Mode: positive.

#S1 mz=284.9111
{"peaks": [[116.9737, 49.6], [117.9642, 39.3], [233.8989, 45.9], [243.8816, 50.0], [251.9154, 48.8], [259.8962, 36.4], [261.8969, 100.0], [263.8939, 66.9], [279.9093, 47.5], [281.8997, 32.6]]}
Reads as inorganic or metal-containing ion. (p = 0.65). Eluted at 563 s.

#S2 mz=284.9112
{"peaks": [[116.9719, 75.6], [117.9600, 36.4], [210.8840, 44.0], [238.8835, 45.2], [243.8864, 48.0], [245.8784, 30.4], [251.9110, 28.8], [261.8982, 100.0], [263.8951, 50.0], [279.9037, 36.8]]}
Reads as inorganic or metal-containing ion. (p = 0.65). Eluted at 564 s.

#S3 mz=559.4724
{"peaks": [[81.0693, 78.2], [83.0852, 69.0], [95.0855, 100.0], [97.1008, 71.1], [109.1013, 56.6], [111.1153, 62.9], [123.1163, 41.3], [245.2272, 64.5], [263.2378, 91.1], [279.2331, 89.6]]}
Small ions: 109.1013 C8H13+, 97.1008 C7H13+, 95.0855 C7H11+, 83.0852 C6H11+. Eluted at 565 s.

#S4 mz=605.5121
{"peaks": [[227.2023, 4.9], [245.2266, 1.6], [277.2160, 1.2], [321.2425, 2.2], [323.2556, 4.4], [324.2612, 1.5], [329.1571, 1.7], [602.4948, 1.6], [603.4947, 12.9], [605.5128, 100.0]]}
Tentative composition C36H70NaO5+. This ion alone may not settle the call. Eluted at 566 s.

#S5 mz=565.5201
{"peaks": [[81.0696, 19.1, "C6H9+"], [83.0852, 22.1, "C6H11+"], [95.0837, 21.6], [97.1004, 23.3, "C7H13+"], [139.1126, 22.8, "C9H15O+"], [247.2418, 24.7, "C18H31+"], [264.2732, 14.0], [265.2531, 100.0, "C18H33O+"], [283.2662, 16.1], [310.3134, 14.0]]}
Tentative composition C36H69O4+. This scan alone may not settle the call. (p = 0.80). Eluted at 566 s.

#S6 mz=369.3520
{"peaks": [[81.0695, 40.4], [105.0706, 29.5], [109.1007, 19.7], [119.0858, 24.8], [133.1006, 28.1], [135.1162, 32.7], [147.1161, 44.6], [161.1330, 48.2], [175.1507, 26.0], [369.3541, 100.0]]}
Small ions: 161.1330 C12H17+, 119.0858 C9H11+, 109.1007 C8H13+, 81.0695 C6H9+. Eluted at 567 s.

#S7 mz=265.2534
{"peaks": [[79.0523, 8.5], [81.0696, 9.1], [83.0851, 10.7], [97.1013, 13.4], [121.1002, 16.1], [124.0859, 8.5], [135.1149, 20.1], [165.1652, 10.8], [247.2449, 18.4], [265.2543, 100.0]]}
Small ions: 97.1013 C7H13+, 83.0851 C6H11+, 81.0696 C6H9+. Eluted at 567 s.

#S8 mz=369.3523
{"peaks": [[81.0695, 16.5, "C6H9+"], [95.0854, 15.8, "C7H11+"], [109.1014, 16.6, "C8H13+"], [135.1177, 17.9, "C10H15+"], [147.1177, 34.6, "C11H15+"], [149.1336, 10.0], [161.1326, 30.9, "C12H17+"], [175.1486, 11.0, "C13H19+"], [215.1805, 10.7], [369.3532, 100.0, "C27H45+ precursor"]]}
[M+H-H2O]+ of C27H46O; best candidate, uncertain: Cholesterol, CC(C)CCCC(C)C1CCC2C3CC=C4CC(O)CCC4(C)C3CCC12C. Likely class: Steroids and steroid derivatives. (p = 0.60). Eluted at 568 s.
Chance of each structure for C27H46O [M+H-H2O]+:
  Cholesterol, CC(C)CCCC(C)C1CCC2C3CC=C4CC(O)CCC4(C)C3CCC12C: 60%
  not listed: 40%

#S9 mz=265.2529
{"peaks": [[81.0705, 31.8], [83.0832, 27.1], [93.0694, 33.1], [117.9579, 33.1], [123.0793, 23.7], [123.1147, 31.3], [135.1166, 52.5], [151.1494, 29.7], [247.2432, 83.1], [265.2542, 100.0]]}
Composition C18H33O+; not identified further. Possibly formed in the source. Eluted at 569 s.

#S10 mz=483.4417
{"peaks": [[83.0848, 17.3, "C6H11+"], [85.1003, 15.1, "C6H13+"], [95.0856, 18.5, "C7H11+"], [97.1005, 15.6, "C7H13+"], [183.1750, 26.0, "C12H23O+"], [201.1854, 47.3, "C12H25O2+"], [219.1968, 21.2], [247.2424, 30.0, "C18H31+"], [265.2531, 100.0, "C18H33O+"], [266.2558, 19.4]]}
[M+H]+ of C30H58O4; a weak lead is 12-dodecanoyloxyoctadecanoic acid, CCCCCCCCCCCC(=O)OC(CCCCCC)CCCCCCCCCCC(=O)O or something close to it. Likely class: Fatty Acyls. (p = 0.52). Eluted at 570 s.
Chance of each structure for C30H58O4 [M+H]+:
  FAHFA 30:0, CCCCCCCCCCCC(=O)OC(CCCCCCCCC)CCCCCCCC(=O)O: 10%
  12-dodecanoyloxyoctadecanoic acid, CCCCCCCCCCCC(=O)OC(CCCCCC)CCCCCCCCCCC(=O)O: 10%
  10-dodecanoyloxyoctadecanoic acid, CCCCCCCCCCCC(=O)OC(CCCCCCCC)CCCCCCCCC(=O)O: 4%
  not listed: 76%

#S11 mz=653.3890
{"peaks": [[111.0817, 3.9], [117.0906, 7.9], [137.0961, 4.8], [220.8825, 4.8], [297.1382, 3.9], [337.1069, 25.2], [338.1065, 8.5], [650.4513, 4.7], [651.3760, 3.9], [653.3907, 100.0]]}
Small ions: 137.0961 C9H13O+, 117.0906 C6H13O2+. Eluted at 571 s.

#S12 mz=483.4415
{"peaks": [[83.0852, 16.4, "C6H11+"], [95.0849, 23.6, "C7H11+"], [97.1007, 21.0, "C7H13+"], [183.1744, 28.3, "C12H23O+"], [201.1857, 63.5, "C12H25O2+"], [219.1955, 21.2, "C12H27O3+"], [247.2426, 40.3, "C18H31+"], [265.2535, 100.0, "C18H33O+"], [266.2585, 20.6], [447.4224, 19.4]]}
[M+H]+ of C30H58O4; a weak lead is 12-dodecanoyloxyoctadecanoic acid, CCCCCCCCCCCC(=O)OC(CCCCCC)CCCCCCCCCCC(=O)O or something close to it. (p = 0.52). Eluted at 571 s.
Chance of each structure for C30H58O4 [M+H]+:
  FAHFA 30:0, CCCCCCCCCCCC(=O)OC(CCCCCCCCC)CCCCCCCC(=O)O: 10%
  12-dodecanoyloxyoctadecanoic acid, CCCCCCCCCCCC(=O)OC(CCCCCC)CCCCCCCCCCC(=O)O: 10%
  10-dodecanoyloxyoctadecanoic acid, CCCCCCCCCCCC(=O)OC(CCCCCCCC)CCCCCCCCC(=O)O: 4%
  not listed: 76%

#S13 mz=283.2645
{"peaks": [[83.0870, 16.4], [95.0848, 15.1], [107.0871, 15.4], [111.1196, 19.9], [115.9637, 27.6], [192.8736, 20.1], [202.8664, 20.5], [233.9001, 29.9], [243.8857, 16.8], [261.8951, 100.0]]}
Tentative composition C18H35O2+. This scan alone may not settle the call. Much of the strong signal is not assigned to this ion. Eluted at 572 s.

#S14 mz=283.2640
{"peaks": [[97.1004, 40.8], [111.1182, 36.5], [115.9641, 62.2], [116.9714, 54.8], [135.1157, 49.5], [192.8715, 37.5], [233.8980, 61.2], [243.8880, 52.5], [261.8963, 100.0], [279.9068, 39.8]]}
Tentative composition C18H35O2+. Much of the strong signal is not assigned to this ion. Eluted at 574 s.

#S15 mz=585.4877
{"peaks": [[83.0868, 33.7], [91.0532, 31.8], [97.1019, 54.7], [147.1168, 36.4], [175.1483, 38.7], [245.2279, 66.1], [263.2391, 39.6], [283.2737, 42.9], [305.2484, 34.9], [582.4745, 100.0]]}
Tentative composition C38H65O4+. This scan alone may not settle the call. Eluted at 574 s.

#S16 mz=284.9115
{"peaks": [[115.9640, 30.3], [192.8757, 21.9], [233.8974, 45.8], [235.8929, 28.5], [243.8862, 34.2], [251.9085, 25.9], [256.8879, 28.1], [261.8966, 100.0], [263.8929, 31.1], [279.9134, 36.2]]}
Reads as inorganic or metal-containing ion. (p = 0.65). Eluted at 575 s.

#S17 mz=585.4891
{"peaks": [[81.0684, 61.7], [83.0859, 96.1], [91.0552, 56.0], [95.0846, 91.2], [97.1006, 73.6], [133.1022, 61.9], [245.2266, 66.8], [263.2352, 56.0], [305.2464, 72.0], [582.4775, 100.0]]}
Tentative composition C38H65O4+. Eluted at 575 s.

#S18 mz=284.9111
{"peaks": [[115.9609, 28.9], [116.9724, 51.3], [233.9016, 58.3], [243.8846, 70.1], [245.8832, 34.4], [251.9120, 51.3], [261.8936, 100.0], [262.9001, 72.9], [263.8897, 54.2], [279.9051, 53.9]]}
Reads as inorganic or metal-containing ion. (p = 0.65). Eluted at 576 s.

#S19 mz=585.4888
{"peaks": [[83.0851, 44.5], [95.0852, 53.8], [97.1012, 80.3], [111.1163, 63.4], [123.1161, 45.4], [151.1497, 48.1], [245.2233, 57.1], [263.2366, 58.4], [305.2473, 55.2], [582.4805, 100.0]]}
Tentative composition C38H65O4+. Eluted at 576 s.

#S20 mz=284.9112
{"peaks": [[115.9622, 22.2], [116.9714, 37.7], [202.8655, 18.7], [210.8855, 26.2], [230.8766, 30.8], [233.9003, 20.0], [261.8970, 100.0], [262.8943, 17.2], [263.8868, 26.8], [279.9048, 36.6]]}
Reads as inorganic or metal-containing ion. (p = 0.65). Eluted at 578 s.

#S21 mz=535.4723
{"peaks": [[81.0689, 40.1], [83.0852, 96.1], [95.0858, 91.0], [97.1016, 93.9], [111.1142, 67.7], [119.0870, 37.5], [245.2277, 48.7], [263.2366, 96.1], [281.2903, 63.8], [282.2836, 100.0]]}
Tentative composition C34H63O4+. This scan alone may not settle the call. Eluted at 578 s.

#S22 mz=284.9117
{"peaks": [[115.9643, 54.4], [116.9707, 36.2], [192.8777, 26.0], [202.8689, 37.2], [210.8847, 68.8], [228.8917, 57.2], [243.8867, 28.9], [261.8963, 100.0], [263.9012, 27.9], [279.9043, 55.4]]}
Reads as inorganic or metal-containing ion. (p = 0.65). Eluted at 579 s.

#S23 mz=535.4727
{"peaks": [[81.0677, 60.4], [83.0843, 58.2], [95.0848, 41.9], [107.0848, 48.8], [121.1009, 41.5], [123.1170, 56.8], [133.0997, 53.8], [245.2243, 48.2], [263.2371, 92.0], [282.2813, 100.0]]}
Tentative composition C34H63O4+. Eluted at 580 s.

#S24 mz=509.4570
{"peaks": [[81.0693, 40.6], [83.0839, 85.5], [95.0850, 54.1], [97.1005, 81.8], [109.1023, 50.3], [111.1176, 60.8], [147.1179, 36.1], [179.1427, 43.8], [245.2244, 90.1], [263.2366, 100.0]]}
Small ions: 95.0850 C7H11+. Eluted at 581 s.

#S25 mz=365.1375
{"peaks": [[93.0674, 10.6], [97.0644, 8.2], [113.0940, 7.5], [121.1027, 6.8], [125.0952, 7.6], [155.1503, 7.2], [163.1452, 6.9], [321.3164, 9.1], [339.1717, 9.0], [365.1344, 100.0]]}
Tentative composition C20H22NaO5+. This scan alone may not settle the call. Eluted at 581 s.

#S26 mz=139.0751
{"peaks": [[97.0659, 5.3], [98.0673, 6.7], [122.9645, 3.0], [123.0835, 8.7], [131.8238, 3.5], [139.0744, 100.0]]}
Tentative composition C8H11O2+. This scan alone may not settle the call. Eluted at 581 s.

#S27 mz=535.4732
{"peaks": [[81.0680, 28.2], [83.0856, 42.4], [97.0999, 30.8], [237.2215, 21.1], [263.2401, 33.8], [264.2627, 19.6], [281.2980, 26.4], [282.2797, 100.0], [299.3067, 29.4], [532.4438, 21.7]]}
Tentative composition C34H63O4+. Much of the strong signal is not assigned to this ion. Eluted at 581 s.

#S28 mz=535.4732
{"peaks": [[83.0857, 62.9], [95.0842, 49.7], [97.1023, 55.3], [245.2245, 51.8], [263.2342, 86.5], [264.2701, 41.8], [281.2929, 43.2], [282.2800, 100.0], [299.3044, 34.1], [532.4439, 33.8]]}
Tentative composition C34H63O4+. This scan alone may not settle the call. Much of the strong signal is not assigned to this ion. Eluted at 582 s.

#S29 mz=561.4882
{"peaks": [[81.0696, 46.4, "C6H9+"], [93.0696, 9.8, "C7H9+"], [95.0850, 55.0, "C7H11+"], [109.1003, 42.3, "C8H13+"], [123.1163, 19.6, "C9H15+"], [137.1335, 11.3], [243.2109, 10.3, "C18H27+"], [261.2209, 12.2, "C18H29O+"], [279.2330, 100.0], [280.2401, 14.7]]}
Composition C36H65O4+; not identified further. Likely class: Fatty Acyls. (p = 1.00). Eluted at 583 s.

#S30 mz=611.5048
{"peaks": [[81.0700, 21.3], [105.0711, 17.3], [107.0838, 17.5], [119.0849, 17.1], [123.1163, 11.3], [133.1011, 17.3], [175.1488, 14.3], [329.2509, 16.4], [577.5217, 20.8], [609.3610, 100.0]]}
Tentative composition C40H67O4+. Much of the strong signal is not assigned to this ion. Eluted at 583 s.

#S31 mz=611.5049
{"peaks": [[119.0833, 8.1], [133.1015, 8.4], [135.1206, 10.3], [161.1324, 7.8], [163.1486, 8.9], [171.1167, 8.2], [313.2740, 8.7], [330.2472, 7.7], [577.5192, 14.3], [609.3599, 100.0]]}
Tentative composition C40H67O4+. Much of the strong signal is not assigned to this ion. Eluted at 584 s.

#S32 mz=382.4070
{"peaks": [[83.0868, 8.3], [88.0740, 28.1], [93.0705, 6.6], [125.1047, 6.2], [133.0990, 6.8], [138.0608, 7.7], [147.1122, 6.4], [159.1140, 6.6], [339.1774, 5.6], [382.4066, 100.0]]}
Unassigned. Eluted at 584 s.

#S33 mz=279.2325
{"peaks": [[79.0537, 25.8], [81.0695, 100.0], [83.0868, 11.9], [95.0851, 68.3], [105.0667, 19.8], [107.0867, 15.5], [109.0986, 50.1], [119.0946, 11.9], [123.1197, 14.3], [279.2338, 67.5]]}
Small ions: 95.0851 C7H11+, 81.0695 C6H9+, 79.0537 C6H7+. Eluted at 584 s.

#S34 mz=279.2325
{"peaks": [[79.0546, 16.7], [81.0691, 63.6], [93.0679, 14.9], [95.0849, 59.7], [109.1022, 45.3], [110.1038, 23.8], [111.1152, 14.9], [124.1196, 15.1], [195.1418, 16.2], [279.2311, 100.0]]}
Composition C18H31O2+; not identified further. Eluted at 586 s.

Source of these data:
Organism or sample type: Homo sapiens
MS platform: maXis
Clinical group: rotavirus vaccine non-responder
Extract: ethanol extraction
Material: stool
Recent antibiotic use: <1 month
Study: CMI - UVA Fecal Metabolomics 10.11.2018
MassIVE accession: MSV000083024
